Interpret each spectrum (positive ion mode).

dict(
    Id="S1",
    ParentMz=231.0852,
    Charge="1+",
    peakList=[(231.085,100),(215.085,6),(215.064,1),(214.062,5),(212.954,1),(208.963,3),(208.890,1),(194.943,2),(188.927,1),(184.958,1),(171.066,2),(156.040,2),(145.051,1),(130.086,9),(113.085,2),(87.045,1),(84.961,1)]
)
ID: Losses from the precursor: C2H4O2 to 171.066. Tentative composition C9H12N4NaO2+. This ion alone may not settle the call. Retention 27 s.

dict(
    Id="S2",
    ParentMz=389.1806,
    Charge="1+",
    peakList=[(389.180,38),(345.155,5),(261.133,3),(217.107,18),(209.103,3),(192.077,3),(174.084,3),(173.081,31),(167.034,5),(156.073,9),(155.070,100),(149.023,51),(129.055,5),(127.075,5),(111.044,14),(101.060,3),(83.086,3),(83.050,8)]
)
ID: Tentatively 1,4,7,14,17-pentaoxacyclotricosane-8,13,18,23-tetrone, O=C1CCCCC(=O)OCCOC(=O)CCCCC(=O)OCCOCCO1 (C18H28O9, [M+H]+). Confidence 0.65. Retention 27 s.
Chance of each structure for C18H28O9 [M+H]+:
- 1,4,7,14,17-pentaoxacyclotricosane-8,13,18,23-tetrone, O=C1CCCCC(=O)OCCOC(=O)CCCCC(=O)OCCOCCO1 (0.65)
- not listed (0.35)

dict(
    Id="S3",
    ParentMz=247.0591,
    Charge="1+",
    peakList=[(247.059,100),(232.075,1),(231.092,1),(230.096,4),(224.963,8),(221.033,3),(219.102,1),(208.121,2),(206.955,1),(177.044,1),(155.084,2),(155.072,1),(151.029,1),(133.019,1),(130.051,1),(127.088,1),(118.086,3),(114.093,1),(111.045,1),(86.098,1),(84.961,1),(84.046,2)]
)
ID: Tentative composition C9H12KN4O2+. This ion alone may not settle the call. Retention 28 s.

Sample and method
Sample origin: Homo sapiens
Instrument: Q Exactive
Preparation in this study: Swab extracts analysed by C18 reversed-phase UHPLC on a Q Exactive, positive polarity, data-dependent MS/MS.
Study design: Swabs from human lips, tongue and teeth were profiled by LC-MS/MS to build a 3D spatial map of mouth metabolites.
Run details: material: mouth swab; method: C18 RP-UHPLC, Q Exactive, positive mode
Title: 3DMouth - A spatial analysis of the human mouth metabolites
Keywords: Human, Swab, Mouth, Teeth
Repository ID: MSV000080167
